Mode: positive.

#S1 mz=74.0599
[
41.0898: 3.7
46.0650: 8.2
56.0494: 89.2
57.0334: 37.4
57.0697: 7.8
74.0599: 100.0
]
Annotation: Likely formula C3H7NO ([M+H]+, ion C3H8NO+). Estimated probability 0.89. tR 0.4 min. Collision energy 50.
Candidates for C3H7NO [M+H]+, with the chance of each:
  Aminoacetone, CC(=O)CN (39%)
  Propanamide, CCC(N)=O (9%)
  2-aminoprop-2-en-1-ol, C=C(N)CO (3%)
  other (49%)
Peaks:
  46.0650: C2H8N+ (CO lost)
  56.0494: C3H6N+ (H2O lost)
  57.0334: C3H5O+ (NH3 lost)
  74.0599: precursor

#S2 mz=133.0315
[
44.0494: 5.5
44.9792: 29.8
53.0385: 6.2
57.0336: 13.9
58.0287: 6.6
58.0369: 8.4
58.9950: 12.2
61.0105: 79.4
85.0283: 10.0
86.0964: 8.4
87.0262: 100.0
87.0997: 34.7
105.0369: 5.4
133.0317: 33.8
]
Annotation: Likely formula C5H8O2S ([M+H]+, ion C5H9O2S+). Estimated probability 0.72. The spectrum may be mixed. tR 0.4 min. Collision energy 50.
Candidates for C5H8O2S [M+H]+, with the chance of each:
  3-methylsulfanyloxolan-2-one, CSC1CCOC1=O (19%)
  other (81%)
Peaks:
  44.9792: CHS+ (C4H8O2 lost)
  53.0385: C4H5+ (CH4O2S lost)
  57.0336: C3H5O+ (C2H4OS lost)
  58.9950: C2H3S+ (C3H6O2 lost)
  61.0105: C2H5S+ (C3H4O2 lost)
  85.0283: C4H5O2+ (CH4S lost)
  87.0262: C4H7S+ (CH2O2 lost)
  105.0369: C4H9OS+ (CO lost)
  133.0317: precursor

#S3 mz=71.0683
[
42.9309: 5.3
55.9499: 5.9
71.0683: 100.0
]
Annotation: The ion is C4H8N+. What was isolated is the M+1 isotope of that ion. tR 0.4 min. Collision energy 50.

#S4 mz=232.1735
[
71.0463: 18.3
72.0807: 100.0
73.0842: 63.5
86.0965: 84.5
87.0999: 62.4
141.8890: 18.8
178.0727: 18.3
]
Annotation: Likely formula C11H22N2O3 ([M+H]+, ion C11H23N2O3+). Class: Carboxylic acids and derivatives. What was isolated is the M+1 isotope of that ion. Estimated probability 0.82. tR 0.4 min. Collision energy 50.

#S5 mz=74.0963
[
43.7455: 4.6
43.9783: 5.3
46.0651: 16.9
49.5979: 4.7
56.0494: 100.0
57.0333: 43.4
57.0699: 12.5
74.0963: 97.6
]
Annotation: Likely formula C4H11N ([M+H]+, ion C4H12N+). The spectrum may be mixed. tR 0.4 min. Collision energy 50.

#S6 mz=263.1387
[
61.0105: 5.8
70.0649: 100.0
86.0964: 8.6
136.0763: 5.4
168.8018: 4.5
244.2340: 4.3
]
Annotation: [M+H]+ of C14H18N2O3; probably Prolylyphenylalanine, O=C(O)C(Cc1ccccc1)NC(=O)C1CCCN1 or a near isomer. Class: Carboxylic acids and derivatives. Estimated probability 0.81. tR 0.4 min. Collision energy 50.
Candidates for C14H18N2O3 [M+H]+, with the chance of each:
  Prolylyphenylalanine, O=C(O)C(Cc1ccccc1)NC(=O)C1CCCN1 (35%)
  other (65%)
Peaks:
  70.0649: C4H8N+ (C10H11NO3 lost)
  86.0964: C5H12N+ (C9H7NO3 lost)
  136.0763: C8H10NO+ (C6H9NO2 lost)

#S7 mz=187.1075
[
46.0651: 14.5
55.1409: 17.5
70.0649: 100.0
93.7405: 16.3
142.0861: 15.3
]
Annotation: Likely formula C8H14N2O3 ([M+H]+, ion C8H15N2O3+). Class: Carboxylic acids and derivatives. Estimated probability 0.86. tR 0.4 min. Collision energy 50.
Candidates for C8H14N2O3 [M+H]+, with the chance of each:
  Alanyl-proline, CC(N)C(=O)N1CCCC1C(=O)O (27%)
  other (73%)
Peaks:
  46.0651: C2H8N+ (C6H7NO3 lost)
  70.0649: C4H8N+ (C4H7NO3 lost)
  142.0861: C7H12NO2+ (CH3NO lost)

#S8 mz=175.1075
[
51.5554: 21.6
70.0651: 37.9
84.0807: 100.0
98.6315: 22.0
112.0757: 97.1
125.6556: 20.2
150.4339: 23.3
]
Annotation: The ion is C7H15N2O3+. Estimated probability 0.99. tR 0.4 min. Collision energy 50.
Candidates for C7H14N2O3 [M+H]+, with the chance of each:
  N-epsilon-Formyl-L-lysine, NC(CCCCNC=O)C(=O)O (14%)
  other (86%)
Peaks:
  70.0651: C4H8N+ (C3H7NO3 lost)
  84.0807: C5H10N+ (C2H5NO3 lost)
  112.0757: C6H10NO+ (CH5NO2 lost)

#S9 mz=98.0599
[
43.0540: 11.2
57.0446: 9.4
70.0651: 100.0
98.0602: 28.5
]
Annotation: Likely formula C5H7NO ([M+H]+, ion C5H8NO+). Estimated probability 0.76. tR 0.5 min. Collision energy 50.
Candidates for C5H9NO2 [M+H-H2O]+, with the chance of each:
  Proline, O=C(O)C1CCCN1 (14%)
  other (86%)
Peaks:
  43.0540: C3H7+ (C2HNO lost)
  70.0651: C4H8N+ (CO lost)
  98.0602: precursor

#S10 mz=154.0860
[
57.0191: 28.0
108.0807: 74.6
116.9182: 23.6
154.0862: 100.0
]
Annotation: Likely formula C8H11NO2 ([M+H]+, ion C8H12NO2+). Estimated probability 0.79. tR 0.5 min. Collision energy 50.
Peaks:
  108.0807: C7H10N+ (CH2O2 lost)
  154.0862: precursor

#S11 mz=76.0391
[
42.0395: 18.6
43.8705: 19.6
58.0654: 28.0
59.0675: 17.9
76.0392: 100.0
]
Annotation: Tentative composition C2H6NO2+. tR 0.5 min. Collision energy 50.

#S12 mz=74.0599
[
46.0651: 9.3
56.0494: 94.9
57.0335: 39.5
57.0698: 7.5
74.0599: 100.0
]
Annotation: Likely formula C3H7NO ([M+H]+, ion C3H8NO+). Estimated probability 0.89. tR 0.5 min. Collision energy 50.
Candidates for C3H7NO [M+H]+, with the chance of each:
  Aminoacetone, CC(=O)CN (39%)
  Propanamide, CCC(N)=O (9%)
  2-aminoprop-2-en-1-ol, C=C(N)CO (3%)
  other (49%)
Peaks:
  46.0651: C2H8N+ (CO lost)
  56.0494: C3H6N+ (H2O lost)
  57.0335: C3H5O+ (NH3 lost)
  74.0599: precursor

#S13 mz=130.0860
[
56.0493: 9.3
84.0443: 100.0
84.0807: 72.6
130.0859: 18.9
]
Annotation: [M+H]+ of C6H11NO2; best candidate, uncertain: Pipecolic acid, O=C(O)C1CCCCN1. Class: Carboxylic acids and derivatives. Estimated probability 0.70. The spectrum may be mixed. tR 0.5 min. Collision energy 50.
Candidates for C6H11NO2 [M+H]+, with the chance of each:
  Pipecolic acid, O=C(O)C1CCCCN1 (70%)
  other (30%)
Peaks:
  56.0493: C3H6N+ (C3H6O2 lost)
  84.0443: C4H6NO+ (C2H6O lost)
  84.0807: C5H10N+ (CH2O2 lost)
  130.0859: precursor

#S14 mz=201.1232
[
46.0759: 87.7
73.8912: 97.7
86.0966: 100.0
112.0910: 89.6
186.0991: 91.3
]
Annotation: The ion is C9H17N2O3+. This scan alone may not settle the call. Much of the strong signal is not assigned to this ion. tR 0.5 min. Collision energy 50.

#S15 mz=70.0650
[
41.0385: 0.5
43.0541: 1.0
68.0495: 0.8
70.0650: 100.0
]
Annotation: The ion is C4H8N+. Estimated probability 0.99. tR 0.5 min. Collision energy 50.
Peaks:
  41.0385: C3H5+ (CH3N lost)
  43.0541: C3H7+ (HCN lost)
  70.0650: precursor

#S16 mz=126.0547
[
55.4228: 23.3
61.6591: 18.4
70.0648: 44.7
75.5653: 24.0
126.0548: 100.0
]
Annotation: The ion is C6H8NO2+. This scan alone may not settle the call. tR 0.5 min. Collision energy 50.

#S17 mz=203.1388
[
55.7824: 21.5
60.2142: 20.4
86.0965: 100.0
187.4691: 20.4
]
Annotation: Likely formula C9H18N2O3 ([M+H]+, ion C9H19N2O3+). Class: Carboxylic acids and derivatives. This scan alone may not settle the call. Estimated probability 0.78. tR 0.5 min. Collision energy 50.
Candidates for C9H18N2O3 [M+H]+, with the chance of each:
  Ala-Leu, CC(C)CC(NC(=O)C(C)N)C(=O)O (33%)
  Ala-Ile, CCC(C)C(NC(=O)C(C)N)C(=O)O (4%)
  Leu-ala, CC(C)CC(N)C(=O)NC(C)C(=O)O (4%)
  other (59%)
Peaks:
  86.0965: C5H12N+ (C4H7NO3 lost)

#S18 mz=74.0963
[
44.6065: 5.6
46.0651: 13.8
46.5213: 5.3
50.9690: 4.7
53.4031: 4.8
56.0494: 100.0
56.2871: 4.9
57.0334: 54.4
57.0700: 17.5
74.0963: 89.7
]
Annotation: Likely formula C4H11N ([M+H]+, ion C4H12N+). The spectrum may be mixed. tR 0.5 min. Collision energy 50.

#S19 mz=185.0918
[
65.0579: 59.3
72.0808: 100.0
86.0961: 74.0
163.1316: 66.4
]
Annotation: Likely formula C8H12N2O3 ([M+H]+, ion C8H13N2O3+). Estimated probability 0.86. The spectrum may be mixed. tR 0.5 min. Collision energy 50.
Candidates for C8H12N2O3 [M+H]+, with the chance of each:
  barbital, CCC1(CC)C(=O)NC(=O)NC1=O (34%)
  other (66%)
Peaks:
  72.0808: C4H10N+ (C4H3NO3 lost)
  86.0961: C5H12N+ (C3HNO3 lost)

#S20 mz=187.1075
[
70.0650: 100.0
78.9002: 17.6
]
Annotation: The ion is C8H15N2O3+. This scan alone may not settle the call. Estimated probability 0.98. tR 0.5 min. Collision energy 50.
Candidates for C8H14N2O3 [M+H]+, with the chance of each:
  Alanyl-proline, CC(N)C(=O)N1CCCC1C(=O)O (10%)
  Methyl prolylglycinate, COC(=O)CNC(=O)C1CCCN1 (5%)
  other (85%)
Peaks:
  70.0650: C4H8N+ (C4H7NO3 lost)

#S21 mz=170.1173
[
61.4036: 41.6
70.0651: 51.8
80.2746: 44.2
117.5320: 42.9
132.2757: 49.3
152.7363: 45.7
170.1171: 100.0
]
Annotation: The ion is C9H16NO2+. This scan alone may not settle the call. Much of the strong signal is not assigned to this ion. tR 0.5 min. Collision energy 50.

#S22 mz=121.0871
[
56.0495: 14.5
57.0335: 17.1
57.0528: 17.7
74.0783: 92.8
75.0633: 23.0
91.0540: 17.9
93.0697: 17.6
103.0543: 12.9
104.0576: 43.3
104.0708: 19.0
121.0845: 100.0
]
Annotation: Low-mass fragments fit 93.0697 C7H9+, 91.0540 C7H7+, 56.0495 C3H6N+. Often a marker: 91.0540 (benzyl or tropylium); isomers are possible. No formula scored well. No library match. The spectrum may be mixed. tR 0.5 min. Collision energy 50.

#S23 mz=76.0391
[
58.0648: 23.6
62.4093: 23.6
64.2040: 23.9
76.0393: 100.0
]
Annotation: Tentative composition C2H6NO2+. This scan alone may not settle the call. tR 0.5 min. Collision energy 50.

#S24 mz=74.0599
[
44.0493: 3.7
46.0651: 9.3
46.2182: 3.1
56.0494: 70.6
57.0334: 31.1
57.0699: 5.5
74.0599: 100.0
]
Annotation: Likely formula C3H7NO ([M+H]+, ion C3H8NO+). Estimated probability 0.89. tR 0.5 min. Collision energy 50.
Candidates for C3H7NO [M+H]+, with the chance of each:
  Aminoacetone, CC(=O)CN (39%)
  Propanamide, CCC(N)=O (9%)
  2-aminoprop-2-en-1-ol, C=C(N)CO (3%)
  other (49%)
Peaks:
  44.0493: C2H6N+ (CH2O lost)
  46.0651: C2H8N+ (CO lost)
  56.0494: C3H6N+ (H2O lost)
  57.0334: C3H5O+ (NH3 lost)
  74.0599: precursor

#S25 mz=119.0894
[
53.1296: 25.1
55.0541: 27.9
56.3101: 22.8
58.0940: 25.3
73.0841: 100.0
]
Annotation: The ion is C5H12NO2+. What was isolated is the M+1 isotope of that ion. tR 0.5 min. Collision energy 50.

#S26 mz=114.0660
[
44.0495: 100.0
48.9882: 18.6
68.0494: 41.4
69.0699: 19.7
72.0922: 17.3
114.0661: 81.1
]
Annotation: Likely formula C4H7N3O ([M+H]+, ion C4H8N3O+). Estimated probability 0.89. The spectrum may be mixed. tR 0.5 min. Collision energy 50.
Candidates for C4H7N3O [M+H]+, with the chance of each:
  Creatinine, CN1CC(=O)NC1=N (34%)
  other (66%)
Peaks:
  44.0495: C2H6N+ (C2H2N2O lost)
  114.0661: precursor

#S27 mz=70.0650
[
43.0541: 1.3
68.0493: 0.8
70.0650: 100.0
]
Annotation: The ion is C4H8N+. Estimated probability 0.99. tR 0.6 min. Collision energy 50.
Peaks:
  43.0541: C3H7+ (HCN lost)
  70.0650: precursor

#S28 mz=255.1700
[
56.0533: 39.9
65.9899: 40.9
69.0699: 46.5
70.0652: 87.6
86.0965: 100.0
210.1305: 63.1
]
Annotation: Tentative composition C13H23N2O3+. Estimated probability 0.58. tR 0.6 min. Collision energy 50.
Peaks:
  69.0699: C5H9+ (C8H14N2O3 lost)
  70.0652: C4H8N+ (C9H15NO3 lost)
  86.0965: C5H12N+ (C8H11NO3 lost)

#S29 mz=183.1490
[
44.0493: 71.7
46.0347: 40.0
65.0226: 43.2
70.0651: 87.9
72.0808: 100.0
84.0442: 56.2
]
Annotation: Likely formula C10H18N2O ([M+H]+, ion C10H19N2O+). Class: Carboxylic acids and derivatives. Estimated probability 0.82. The spectrum may be mixed. tR 0.6 min. Collision energy 50.
Peaks:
  44.0493: C2H6N+ (C8H13NO lost)
  70.0651: C4H8N+ (C6H11NO lost)
  72.0808: C4H10N+ (C6H9NO lost)
  84.0442: C4H6NO+ (C6H13N lost)

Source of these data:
Instrument: Thermo Orbitrap Exploris 240
Run type: pooled QC
This injection: material: Bacterial cells
Data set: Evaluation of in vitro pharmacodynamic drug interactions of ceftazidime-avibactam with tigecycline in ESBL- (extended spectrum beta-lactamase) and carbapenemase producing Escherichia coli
